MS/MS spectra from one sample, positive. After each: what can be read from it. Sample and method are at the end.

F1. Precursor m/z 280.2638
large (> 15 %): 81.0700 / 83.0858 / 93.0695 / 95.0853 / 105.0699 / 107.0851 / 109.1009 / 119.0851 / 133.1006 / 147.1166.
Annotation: Probably FA 18:2 amide, C18H33NO, as [M+H]+. Confidence 0.77. Eluted at 448 s.
Annotated peaks: 147.1166: C11H15+ | 133.1006: C10H13+ | 119.0851: C9H11+ | 109.1009: C8H13+ | 107.0851: C8H11+ | 105.0699: C8H9+ | 95.0853: C7H11+ | 93.0695: C7H9+ | 83.0858: C6H11+ | 81.0700: C6H9+

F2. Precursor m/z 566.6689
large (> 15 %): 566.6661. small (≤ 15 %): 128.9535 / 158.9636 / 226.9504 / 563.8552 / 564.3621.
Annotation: Reads as inorganic or metal-containing ion. Confidence 0.65. Eluted at 450 s.

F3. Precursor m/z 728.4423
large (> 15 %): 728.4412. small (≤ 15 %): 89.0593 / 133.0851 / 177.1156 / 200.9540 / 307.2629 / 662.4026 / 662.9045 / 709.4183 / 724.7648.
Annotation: Small ions: 89.0593 C4H9O2+. Eluted at 453 s.

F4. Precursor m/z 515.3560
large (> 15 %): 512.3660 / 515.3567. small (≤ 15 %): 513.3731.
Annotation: Best ion formula, uncertain: C26H52NaO8+. Eluted at 459 s.

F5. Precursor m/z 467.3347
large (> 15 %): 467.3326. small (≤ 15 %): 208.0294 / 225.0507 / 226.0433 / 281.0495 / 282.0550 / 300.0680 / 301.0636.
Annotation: Reads as siloxane background ion. This scan alone may not settle the call. Confidence 0.93. Eluted at 460 s.

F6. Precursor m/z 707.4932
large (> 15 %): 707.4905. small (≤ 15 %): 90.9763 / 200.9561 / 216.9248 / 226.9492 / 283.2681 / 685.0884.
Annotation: Best ion formula, uncertain: C35H72NaO12+. Another ion of the same compound would help confirm this. Eluted at 463 s.

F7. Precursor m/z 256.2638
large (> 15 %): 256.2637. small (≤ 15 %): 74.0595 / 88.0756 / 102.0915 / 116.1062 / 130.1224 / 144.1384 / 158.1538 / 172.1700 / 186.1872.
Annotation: Likely amylamine-C11:0, CCCCCCCCCCC(=O)NCCCCC or a close isomer (C16H33NO, [M+H]+). Likely class: Fatty Acyls. Confidence 0.73. Eluted at 467 s.
Annotated peaks: 256.2637: C16H34NO+ precursor | 172.1700: C10H22NO+ | 158.1538: C9H20NO+ | 144.1384: C8H18NO+ | 130.1224: C7H16NO+ | 116.1062: C6H14NO+ | 102.0915: C5H12NO+ | 88.0756: C4H10NO+ | 74.0595: C3H8NO+

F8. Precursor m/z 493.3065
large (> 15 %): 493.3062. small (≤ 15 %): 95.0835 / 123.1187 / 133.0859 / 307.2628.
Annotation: Best ion formula, uncertain: C30H41N2O4+. This scan alone may not settle the call. Confidence 0.76. Eluted at 472 s.
Annotated peaks: 493.3062: C30H41N2O4+ precursor | 307.2628: C20H35O2+

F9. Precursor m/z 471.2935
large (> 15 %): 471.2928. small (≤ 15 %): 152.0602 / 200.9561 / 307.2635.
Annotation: Best ion formula, uncertain: C25H43O8+. This scan alone may not settle the call. Eluted at 474 s.

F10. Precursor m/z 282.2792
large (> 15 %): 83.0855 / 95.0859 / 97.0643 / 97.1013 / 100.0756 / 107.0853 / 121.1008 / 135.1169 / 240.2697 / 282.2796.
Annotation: A weak lead: FA 18:1 amide, C18H35NO, [M+H]+. Confidence 0.51. Eluted at 475 s.
Annotated peaks: 282.2796: C18H36NO+ precursor | 135.1169: C10H15+ | 121.1008: C9H13+ | 107.0853: C8H11+ | 100.0756: C5H10NO+ | 97.1013: C7H13+ | 97.0643: C6H9O+ | 95.0859: C7H11+ | 83.0855: C6H11+

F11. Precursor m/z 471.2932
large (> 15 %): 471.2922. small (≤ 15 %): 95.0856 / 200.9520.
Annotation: Best ion formula, uncertain: C25H43O8+. This scan alone may not settle the call. Confidence 0.58. Eluted at 480 s.
Annotated peaks: 471.2922: C25H43O8+ precursor | 95.0856: C7H11+

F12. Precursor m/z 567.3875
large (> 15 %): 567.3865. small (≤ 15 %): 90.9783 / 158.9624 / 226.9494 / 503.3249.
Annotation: Best ion formula, uncertain: C30H56NaO8+. This scan alone may not settle the call. Eluted at 485 s.

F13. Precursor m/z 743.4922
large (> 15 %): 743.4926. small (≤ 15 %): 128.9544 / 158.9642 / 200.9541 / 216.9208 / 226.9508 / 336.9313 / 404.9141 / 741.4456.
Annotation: Composition C38H72NaO12+; not identified further. Another ion of the same compound would help confirm this. Eluted at 486 s.

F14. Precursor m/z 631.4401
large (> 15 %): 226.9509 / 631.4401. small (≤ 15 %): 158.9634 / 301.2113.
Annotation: Best ion formula, uncertain: C32H64NaO10+. Another ion of the same compound would help confirm this. Eluted at 497 s.

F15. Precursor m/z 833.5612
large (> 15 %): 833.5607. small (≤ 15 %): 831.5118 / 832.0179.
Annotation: Best ion formula, uncertain: C42H82NaO14+. Another ion of the same compound would help confirm this. Eluted at 498 s.

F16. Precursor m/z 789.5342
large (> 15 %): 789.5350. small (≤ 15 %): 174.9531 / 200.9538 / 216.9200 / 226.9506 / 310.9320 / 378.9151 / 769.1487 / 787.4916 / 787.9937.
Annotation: Best ion formula, uncertain: C40H78NaO13+. Another ion of the same compound would help confirm this. Eluted at 501 s.

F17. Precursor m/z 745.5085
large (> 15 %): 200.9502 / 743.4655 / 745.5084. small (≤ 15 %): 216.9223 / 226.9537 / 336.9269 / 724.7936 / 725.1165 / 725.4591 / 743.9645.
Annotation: Best ion formula, uncertain: C38H74NaO12+. Another ion of the same compound would help confirm this. Eluted at 502 s.

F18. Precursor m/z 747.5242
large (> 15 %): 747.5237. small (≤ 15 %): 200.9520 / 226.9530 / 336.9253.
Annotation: Best ion formula, uncertain: C38H76NaO12+. This scan alone may not settle the call. Eluted at 528 s.

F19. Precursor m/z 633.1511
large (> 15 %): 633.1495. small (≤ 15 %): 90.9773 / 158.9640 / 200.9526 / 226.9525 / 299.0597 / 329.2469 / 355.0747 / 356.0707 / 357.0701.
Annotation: Best ion formula, uncertain: C33H31Cl2N4O3S+. This scan alone may not settle the call. Confidence 0.62. Eluted at 533 s.
Annotated peaks: 633.1495: C33H31Cl2N4O3S+ precursor | 158.9640: C6H3Cl2N+•
Structure candidates for C33H30Cl2N4O3S [M+H]+, most likely first: Cc1cc(C)c(C2C(C#N)=C(N)N(c3ccc(Cl)c([N+](=O)[O-])c3)C3=C2C(=O)CC(C)(C)C3)cc1CSc1ccc(Cl)cc1 0.07 | Cc1cc(CSc2ccc(Cl)cc2)c(C)c(C2C(C#N)=C(N)N(c3cc([N+](=O)[O-])ccc3Cl)C3=C2C(=O)CC(C)(C)C3)c1 0.04 | Cc1cc(C)c(C2C(C#N)=C(N)N(c3cc([N+](=O)[O-])ccc3Cl)C3=C2C(=O)CC(C)(C)C3)cc1CSc1ccc(Cl)cc1 0.03 | Cc1cc(C)c(C2C(C#N)=C(N)N(c3ccc(Cl)cc3[N+](=O)[O-])C3=C2C(=O)CC(C)(C)C3)cc1CSc1ccc(Cl)cc1 0.03 | none of these 0.83

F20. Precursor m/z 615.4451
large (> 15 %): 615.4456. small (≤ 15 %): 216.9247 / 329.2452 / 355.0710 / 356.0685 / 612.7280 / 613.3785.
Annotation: Reads as siloxane background ion. This scan alone may not settle the call. Confidence 0.93. Eluted at 533 s.

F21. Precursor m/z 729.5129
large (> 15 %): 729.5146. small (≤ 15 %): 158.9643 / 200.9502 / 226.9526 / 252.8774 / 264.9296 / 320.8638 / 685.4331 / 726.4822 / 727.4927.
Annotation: Best ion formula, uncertain: C38H74NaO11+. Another ion of the same compound would help confirm this. Eluted at 535 s.

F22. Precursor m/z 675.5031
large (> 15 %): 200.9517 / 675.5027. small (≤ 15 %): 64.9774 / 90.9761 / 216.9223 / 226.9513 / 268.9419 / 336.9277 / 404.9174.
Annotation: Reads as inorganic or metal-containing ion. Confidence 0.80. Eluted at 541 s.

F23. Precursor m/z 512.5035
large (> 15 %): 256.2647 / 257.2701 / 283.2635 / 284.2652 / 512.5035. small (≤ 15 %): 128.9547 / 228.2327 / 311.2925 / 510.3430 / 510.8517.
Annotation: Composition C32H66NO3+; not identified further. This scan alone may not settle the call. Eluted at 541 s.

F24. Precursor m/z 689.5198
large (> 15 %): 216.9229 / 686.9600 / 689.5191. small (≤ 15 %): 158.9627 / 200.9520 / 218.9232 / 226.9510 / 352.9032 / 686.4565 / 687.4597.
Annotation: Reads as inorganic or metal-containing ion. Confidence 0.80. Eluted at 552 s.

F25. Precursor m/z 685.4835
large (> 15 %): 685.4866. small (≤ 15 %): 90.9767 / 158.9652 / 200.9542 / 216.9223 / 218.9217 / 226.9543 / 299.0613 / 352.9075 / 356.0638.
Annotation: Reads as siloxane background ion. This scan alone may not settle the call. Confidence 0.78. Eluted at 562 s.

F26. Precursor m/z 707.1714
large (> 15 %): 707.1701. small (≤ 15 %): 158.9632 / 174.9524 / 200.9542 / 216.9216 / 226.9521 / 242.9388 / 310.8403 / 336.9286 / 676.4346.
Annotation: Reads as siloxane background ion. This scan alone may not settle the call. Confidence 0.76. Eluted at 562 s.

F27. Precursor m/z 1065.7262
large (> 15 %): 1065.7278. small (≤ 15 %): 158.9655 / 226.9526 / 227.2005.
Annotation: Best ion formula, uncertain: C56H105O18+. Another ion of the same compound would help confirm this. Eluted at 568 s.

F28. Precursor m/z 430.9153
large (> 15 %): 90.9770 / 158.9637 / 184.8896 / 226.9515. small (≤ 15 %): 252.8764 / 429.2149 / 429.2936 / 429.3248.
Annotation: Reads as salt cluster ion (C6H6O12Na7+). Confidence 0.84. Eluted at 572 s.

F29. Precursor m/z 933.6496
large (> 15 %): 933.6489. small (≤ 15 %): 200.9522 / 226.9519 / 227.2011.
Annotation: Best ion formula, uncertain: C48H94NaO15+. Another ion of the same compound would help confirm this. Eluted at 575 s.

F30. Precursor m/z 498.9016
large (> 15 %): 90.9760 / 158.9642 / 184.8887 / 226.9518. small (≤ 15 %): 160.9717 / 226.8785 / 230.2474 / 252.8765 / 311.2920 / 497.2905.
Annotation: Reads as inorganic or metal-containing ion. Confidence 0.80. Eluted at 579 s.

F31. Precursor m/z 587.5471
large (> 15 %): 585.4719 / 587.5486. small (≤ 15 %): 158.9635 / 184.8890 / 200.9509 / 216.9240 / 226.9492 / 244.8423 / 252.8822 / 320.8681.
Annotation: Reads as inorganic or metal-containing ion. Confidence 0.80. Eluted at 581 s.

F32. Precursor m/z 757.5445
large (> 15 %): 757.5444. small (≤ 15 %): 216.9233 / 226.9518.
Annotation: Best ion formula, uncertain: C40H78NaO11+. Another ion of the same compound would help confirm this. Eluted at 585 s.

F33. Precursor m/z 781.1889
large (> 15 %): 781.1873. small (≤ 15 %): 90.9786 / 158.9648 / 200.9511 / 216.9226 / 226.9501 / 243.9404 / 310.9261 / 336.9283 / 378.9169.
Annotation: Reads as siloxane background ion. This scan alone may not settle the call. Confidence 0.93. Eluted at 589 s.

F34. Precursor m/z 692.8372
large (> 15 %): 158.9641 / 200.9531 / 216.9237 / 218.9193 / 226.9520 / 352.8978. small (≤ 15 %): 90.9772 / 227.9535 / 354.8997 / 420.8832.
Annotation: Reads as inorganic or metal-containing ion. Confidence 0.80. Eluted at 589 s.

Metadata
Source given for the study: Marine Sediment
Acquired on: impact
Extract: 50% methanol
Material: marine reef sediment
Method: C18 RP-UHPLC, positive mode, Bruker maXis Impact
Project: SEED Sediment Samples Dec 2018
MassIVE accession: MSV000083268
